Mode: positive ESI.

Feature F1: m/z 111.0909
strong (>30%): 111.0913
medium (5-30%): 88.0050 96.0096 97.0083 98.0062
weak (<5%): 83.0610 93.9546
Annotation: Composition C6H11N2+; not identified further. This scan alone may not settle the call. Retention time: 600 s.

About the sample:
Source given for the study: Homo sapiens
Acquired on: maXis
Run details: setting: anaerobic; medium: tryptic soy broth; material: culture supernatant; strain: Fusobacterium sp. CM21; extract: SPE, 100% methanol elution; method: C18 reverse phase, positive ESI, maXis Impact HD
Study: HMP cultures full set
Accession: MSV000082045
